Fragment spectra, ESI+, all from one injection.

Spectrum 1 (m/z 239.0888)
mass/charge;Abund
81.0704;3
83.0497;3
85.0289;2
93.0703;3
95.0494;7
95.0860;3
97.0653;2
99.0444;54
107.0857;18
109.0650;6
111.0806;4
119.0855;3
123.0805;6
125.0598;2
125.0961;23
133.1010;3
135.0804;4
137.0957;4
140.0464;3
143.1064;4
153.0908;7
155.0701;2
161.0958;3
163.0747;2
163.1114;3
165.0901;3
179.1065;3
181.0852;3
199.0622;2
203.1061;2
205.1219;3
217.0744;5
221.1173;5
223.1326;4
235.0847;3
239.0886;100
Ion C10H16NaO5+, likely [M+Na]+ of C10H16O5; structure open. RT = 2.4 min.
Assigned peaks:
- 81.0704: C6H9+ loss of C4H7NaO5
- 83.0497: C5H7O+ loss of C5H9NaO4
- 85.0289: C4H5O2+ loss of C6H11NaO3
- 93.0703: C7H9+ loss of C3H7NaO5
- 95.0494: C6H7O+ loss of C4H9NaO4
- 95.0860: C7H11+ loss of C3H5NaO5
- 97.0653: C6H9O+ loss of C4H7NaO4
- 99.0444: C5H7O2+ loss of C5H9NaO3
- 107.0857: C8H11+ loss of C2H5NaO5
- 109.0650: C7H9O+ loss of C3H7NaO4
- 111.0806: C7H11O+ loss of C3H5NaO4
- 119.0855: C9H11+ loss of CH5NaO5
- 123.0805: C8H11O+ loss of C2H5NaO4
- 125.0598: C7H9O2+ loss of C3H7NaO3
- 125.0961: C8H13O+ loss of C2H3NaO4
- 135.0804: C9H11O+ loss of CH5NaO4
- 137.0957: C9H13O+ loss of CH3NaO4
- 143.1064: C8H15O2+ loss of C2HNaO3
- 153.0908: C9H13O2+ loss of CH3NaO3
- 155.0701: C8H11O3+ loss of C2H5NaO2
- 163.0747: C10H11O2+ loss of H5NaO3
- 181.0852: C10H13O3+ loss of H3NaO2
- 239.0886: C10H16NaO5+ (precursor)

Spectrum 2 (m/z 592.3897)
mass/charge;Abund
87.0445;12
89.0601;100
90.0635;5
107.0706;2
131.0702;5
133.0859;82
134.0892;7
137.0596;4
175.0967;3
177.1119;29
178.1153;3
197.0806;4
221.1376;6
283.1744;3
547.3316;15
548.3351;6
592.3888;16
Ion C26H58NO13+, likely [M+NH4]+ of C26H54O13; structure open. Class: Organooxygen compounds. RT = 2.4 min.
Assigned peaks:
- 87.0445: C4H7O2+
- 89.0601: C4H9O2+
- 131.0702: C6H11O3+
- 133.0859: C6H13O3+
- 137.0596: C8H9O2+
- 177.1119: C8H17O4+
- 221.1376: C10H21O5+
- 547.3316: C24H51O13+ loss of C2H7N
- 592.3888: C26H58NO13+ (precursor)
Candidates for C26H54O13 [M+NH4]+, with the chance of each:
- CCOCCOCCOCCOCCOCCOCCOCCOCCOCCOCCOCCOCCO 43%
- OCCOCCOCCOCCOCCOCCCCOCCOCCOCCOCCOCCOCCO 5%
- not listed 52%

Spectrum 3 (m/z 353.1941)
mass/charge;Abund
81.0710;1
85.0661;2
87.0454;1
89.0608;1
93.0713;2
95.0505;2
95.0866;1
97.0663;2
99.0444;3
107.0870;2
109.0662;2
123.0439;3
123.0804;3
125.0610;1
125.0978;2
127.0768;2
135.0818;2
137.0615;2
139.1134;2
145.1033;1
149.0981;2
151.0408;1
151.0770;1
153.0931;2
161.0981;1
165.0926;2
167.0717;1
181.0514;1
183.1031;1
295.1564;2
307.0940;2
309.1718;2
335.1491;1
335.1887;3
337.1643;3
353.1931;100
Small ions: 123.0804 C8H11O+, 123.0439 C7H7O2+, 99.0444 C5H7O2+. No formula scored well. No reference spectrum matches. RT = 2.4 min

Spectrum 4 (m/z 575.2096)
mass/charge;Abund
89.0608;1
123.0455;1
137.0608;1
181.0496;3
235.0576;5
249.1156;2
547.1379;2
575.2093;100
Ion C27H36NaO12+, likely [M+Na]+ of C27H36O12; structure open. RT = 2.4 min.
Assigned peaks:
- 181.0496: C9H9O4+
- 235.0576: C10H12NaO5+
- 575.2093: C27H36NaO12+ (precursor)

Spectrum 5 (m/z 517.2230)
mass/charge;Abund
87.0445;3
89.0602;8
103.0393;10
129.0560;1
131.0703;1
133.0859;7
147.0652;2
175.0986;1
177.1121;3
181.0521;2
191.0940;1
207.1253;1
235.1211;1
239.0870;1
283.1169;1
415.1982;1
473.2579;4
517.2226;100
Ranked ion formulas (unconfirmed): C19H37N2O14+ (score 0.58, explains 86%). If right, neutral C19H36N2O14, [M+H]+. Under C19H37N2O14+: peaks explained: 283.1169 C14H19O6+, 239.0870 C7H15N2O7+, 177.1121 C8H17O4+, 147.0652 C6H11O4+, 133.0859 C6H13O3+, 131.0703 C6H11O3+, 103.0393 C4H7O3+, 89.0602 C4H9O2+, 87.0445 C4H7O2+. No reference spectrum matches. RT = 2.3 min

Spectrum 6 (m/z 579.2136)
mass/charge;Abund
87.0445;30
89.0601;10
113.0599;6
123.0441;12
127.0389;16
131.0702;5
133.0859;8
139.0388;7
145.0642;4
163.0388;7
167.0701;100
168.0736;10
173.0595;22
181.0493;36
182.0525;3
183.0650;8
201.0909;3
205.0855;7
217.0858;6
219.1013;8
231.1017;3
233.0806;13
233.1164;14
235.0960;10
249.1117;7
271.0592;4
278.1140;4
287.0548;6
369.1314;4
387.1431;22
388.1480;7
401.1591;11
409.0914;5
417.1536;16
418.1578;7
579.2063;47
Small ions: 139.0388 C7H7O3+, 133.0859 C6H13O3+, 127.0389 C6H7O3+, 123.0441 C7H7O2+, 113.0599 C6H9O2+, 89.0601 C4H9O2+, 87.0445 C4H7O2+. No formula scored well. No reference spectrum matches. RT = 2.3 min

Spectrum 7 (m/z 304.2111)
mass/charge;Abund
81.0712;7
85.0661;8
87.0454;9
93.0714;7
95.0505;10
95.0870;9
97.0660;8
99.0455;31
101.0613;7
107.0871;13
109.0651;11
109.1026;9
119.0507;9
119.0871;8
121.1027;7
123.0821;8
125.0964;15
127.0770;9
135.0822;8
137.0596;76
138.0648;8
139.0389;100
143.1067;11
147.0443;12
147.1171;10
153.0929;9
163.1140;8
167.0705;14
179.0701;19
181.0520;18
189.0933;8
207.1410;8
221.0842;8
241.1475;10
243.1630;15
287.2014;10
Tentative composition C15H30NO5+. A better scan would help confirm this. RT = 2.4 min.
Assigned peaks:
- 109.0651: C7H9O+ loss of C8H21NO4
- 125.0964: C8H13O+ loss of C7H17NO4
- 137.0596: C8H9O2+ loss of C7H21NO3
- 139.0389: C7H7O3+ loss of C8H23NO2
- 143.1067: C8H15O2+ loss of C7H15NO3
- 147.0443: C9H7O2+ loss of C6H23NO3
- 147.1171: C11H15+ loss of C4H15NO5
- 167.0705: C9H11O3+ loss of C6H19NO2

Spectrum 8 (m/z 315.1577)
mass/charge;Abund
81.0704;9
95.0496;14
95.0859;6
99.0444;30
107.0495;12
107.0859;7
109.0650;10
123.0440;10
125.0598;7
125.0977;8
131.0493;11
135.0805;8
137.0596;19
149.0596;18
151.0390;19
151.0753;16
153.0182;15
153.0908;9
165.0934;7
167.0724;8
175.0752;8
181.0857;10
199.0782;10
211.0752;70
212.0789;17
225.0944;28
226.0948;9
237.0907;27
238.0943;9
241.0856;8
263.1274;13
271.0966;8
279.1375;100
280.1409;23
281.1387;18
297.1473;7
Ion C19H23O4+, likely [M+H]+ of C19H22O4; structure open. RT = 2.4 min.
Assigned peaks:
- 81.0704: C6H9+
- 95.0496: C6H7O+
- 95.0859: C7H11+
- 99.0444: C5H7O2+
- 107.0495: C7H7O+
- 107.0859: C8H11+
- 109.0650: C7H9O+
- 123.0440: C7H7O2+ loss of C12H16O2
- 125.0598: C7H9O2+ loss of C12H14O2
- 131.0493: C9H7O+ loss of C10H16O3
- 135.0805: C9H11O+ loss of C10H12O3
- 137.0596: C8H9O2+ loss of C11H14O2
- 149.0596: C9H9O2+ loss of C10H14O2
- 151.0390: C8H7O3+ loss of C11H16O
- 151.0753: C9H11O2+ loss of C10H12O2
- 153.0182: C7H5O4+ loss of C12H18
- 153.0908: C9H13O2+ loss of C10H10O2
- 175.0752: C11H11O2+ loss of C8H12O2
- 181.0857: C10H13O3+ loss of C9H10O
- 211.0752: C14H11O2+ loss of C5H12O2
- 237.0907: C16H13O2+ loss of C3H10O2
- 241.0856: C15H13O3+ loss of C4H10O
- 263.1274: C15H19O4+ loss of C4H4
- 271.0966: C16H15O4+ loss of C3H8
- 279.1375: C19H19O2+ loss of 2 H2O

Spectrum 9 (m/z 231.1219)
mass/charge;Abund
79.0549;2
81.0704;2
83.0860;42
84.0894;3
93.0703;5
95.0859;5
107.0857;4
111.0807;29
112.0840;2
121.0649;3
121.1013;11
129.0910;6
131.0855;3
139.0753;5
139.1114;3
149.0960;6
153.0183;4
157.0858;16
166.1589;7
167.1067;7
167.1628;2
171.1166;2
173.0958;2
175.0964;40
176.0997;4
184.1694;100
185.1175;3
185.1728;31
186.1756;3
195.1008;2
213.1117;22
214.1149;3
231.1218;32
Ion C11H19O5+, likely [M+H]+ of C11H18O5; structure open. RT = 2.3 min.
Assigned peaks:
- 83.0860: C6H11+ loss of C5H8O5
- 93.0703: C7H9+ loss of C4H10O5
- 95.0859: C7H11+ loss of C4H8O5
- 111.0807: C7H11O+ loss of C4H8O4
- 121.1013: C9H13+ loss of C2H6O5
- 129.0910: C7H13O2+ loss of C4H6O3
- 139.0753: C8H11O2+ loss of C3H8O3
- 149.0960: C10H13O+ loss of CH6O4
- 157.0858: C8H13O3+ loss of C3H6O2
- 167.1067: C10H15O2+ loss of CH2O2 + H2O
- 175.0964: C8H15O4+ loss of C3H4O
- 213.1117: C11H17O4+ loss of H2O
- 231.1218: C11H19O5+ (precursor)
Candidates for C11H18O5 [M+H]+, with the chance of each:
- 8-(oxiran-2-ylmethoxy)-8-oxooctanoic acid, O=C(O)CCCCCCC(=O)OCC1CO1 23%
- not listed 77%

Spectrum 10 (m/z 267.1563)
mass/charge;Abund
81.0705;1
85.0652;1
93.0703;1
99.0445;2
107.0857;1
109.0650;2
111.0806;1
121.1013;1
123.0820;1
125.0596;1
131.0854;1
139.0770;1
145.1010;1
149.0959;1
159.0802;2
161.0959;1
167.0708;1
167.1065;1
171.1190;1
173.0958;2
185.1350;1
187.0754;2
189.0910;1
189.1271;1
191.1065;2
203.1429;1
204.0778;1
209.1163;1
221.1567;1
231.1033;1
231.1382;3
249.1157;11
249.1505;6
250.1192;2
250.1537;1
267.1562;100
Tentative composition C13H24NaO4+. This spectrum alone may not be enough to confirm it. RT = 2.3 min

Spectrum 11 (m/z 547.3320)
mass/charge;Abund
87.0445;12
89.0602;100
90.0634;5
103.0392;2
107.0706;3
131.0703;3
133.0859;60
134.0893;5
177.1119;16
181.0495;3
Likely dodecaethylene glycol, OCCOCCOCCOCCOCCOCCOCCOCCOCCOCCOCCOCCO (C24H50O13, [M+H]+). RT = 2.4 min.
Assigned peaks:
- 87.0445: C4H7O2+
- 89.0602: C4H9O2+
- 133.0859: C6H13O3+
- 177.1119: C8H17O4+
Candidates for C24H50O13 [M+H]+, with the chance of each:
- dodecaethylene glycol, OCCOCCOCCOCCOCCOCCOCCOCCOCCOCCOCCOCCO 84%
- not listed 16%

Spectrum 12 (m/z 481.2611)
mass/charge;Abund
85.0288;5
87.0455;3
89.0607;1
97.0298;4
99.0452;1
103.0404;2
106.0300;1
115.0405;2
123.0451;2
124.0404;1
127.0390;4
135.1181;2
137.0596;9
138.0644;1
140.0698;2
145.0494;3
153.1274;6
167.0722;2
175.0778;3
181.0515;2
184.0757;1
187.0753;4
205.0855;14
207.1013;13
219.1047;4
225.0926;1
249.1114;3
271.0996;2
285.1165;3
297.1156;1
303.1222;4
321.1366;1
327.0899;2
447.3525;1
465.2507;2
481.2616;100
Tentatively decaethylene glycol, OCCOCCOCCOCCOCCOCCOCCOCCOCCOCCO (C20H42O11, [M+Na]+). Another ion of the same compound would help confirm this. RT = 2.4 min.
Assigned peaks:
- 85.0288: C4H5O2+
- 89.0607: C4H9O2+
- 123.0451: C7H7O2+
- 127.0390: C6H7O3+
- 137.0596: C8H9O2+
- 145.0494: C6H9O4+
- 153.1274: C10H17O+
- 187.0753: C12H11O2+
- 205.0855: C12H13O3+
- 207.1013: C12H15O3+
- 249.1114: C14H17O4+
- 327.0899: C9H20NaO11+ loss of C11H22
- 481.2616: C20H42NaO11+ (precursor)

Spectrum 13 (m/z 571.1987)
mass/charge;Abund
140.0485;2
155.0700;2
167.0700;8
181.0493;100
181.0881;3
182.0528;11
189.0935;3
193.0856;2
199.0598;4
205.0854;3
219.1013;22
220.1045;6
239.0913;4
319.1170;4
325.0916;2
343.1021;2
Ion C26H35O14+, likely [M+H]+ of C26H34O14; structure open. RT = 2.3 min.
Assigned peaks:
- 167.0700: C9H11O3+
- 181.0493: C9H9O4+
- 219.1013: C13H15O3+

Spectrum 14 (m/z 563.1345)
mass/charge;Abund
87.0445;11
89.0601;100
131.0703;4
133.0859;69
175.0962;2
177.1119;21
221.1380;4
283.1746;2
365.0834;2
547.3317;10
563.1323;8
Tentatively COc1cc(C(=O)OCC2OC(Oc3c(OC)cc(C(=O)O)cc3OC)C(O)C(O)C2O)cc(OC)c1O or a related isomer (C24H28O14, [M+Na]+). RT = 2.4 min.
Assigned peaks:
- 87.0445: C4H7O2+
- 89.0601: C4H9O2+
- 131.0703: C6H11O3+
- 133.0859: C6H13O3+
- 177.1119: C8H17O4+
- 563.1323: C24H28NaO14+ (precursor)
Candidates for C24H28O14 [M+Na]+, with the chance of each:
- COc1cc(C(=O)OCC2OC(Oc3c(OC)cc(C(=O)O)cc3OC)C(O)C(O)C2O)cc(OC)c1O 41%
- COc1cc(C(=O)OCC2OC(OC(=O)c3cc(OC)c(O)c(OC)c3)C(O)C(O)C2O)cc(OC)c1O 12%
- not listed 47%

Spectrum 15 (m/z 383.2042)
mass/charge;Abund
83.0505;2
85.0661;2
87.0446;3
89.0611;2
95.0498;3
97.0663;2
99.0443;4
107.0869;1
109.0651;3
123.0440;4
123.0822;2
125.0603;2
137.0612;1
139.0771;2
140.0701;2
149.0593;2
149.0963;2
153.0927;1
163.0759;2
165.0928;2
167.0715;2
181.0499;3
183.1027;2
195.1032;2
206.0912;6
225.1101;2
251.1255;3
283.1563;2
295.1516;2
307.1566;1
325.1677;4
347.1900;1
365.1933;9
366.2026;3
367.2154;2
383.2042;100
Ion C18H32NaO7+, likely [M+Na]+ of C18H32O7; structure open. A better scan would help confirm this. RT = 2.4 min.
Assigned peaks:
- 87.0446: C4H7O2+
- 95.0498: C6H7O+
- 99.0443: C5H7O2+
- 109.0651: C7H9O+
- 123.0440: C7H7O2+
- 125.0603: C7H9O2+
- 149.0593: C9H9O2+
- 149.0963: C10H13O+
- 163.0759: C10H11O2+
- 181.0499: C9H9O4+
- 225.1101: C10H18NaO4+ loss of C8H14O3
- 251.1255: C12H20NaO4+ loss of C6H12O3
- 295.1516: C14H24NaO5+ loss of C4H8O2
- 365.1933: C18H30NaO6+ loss of H2O
- 383.2042: C18H32NaO7+ (precursor)

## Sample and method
Listed for the study as a whole: Homo sapiens, environmental samples
MS platform: Orbitrap (Q-Exactive)
Preparation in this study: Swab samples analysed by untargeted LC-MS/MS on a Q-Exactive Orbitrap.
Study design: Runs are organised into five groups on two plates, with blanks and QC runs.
Material: swab
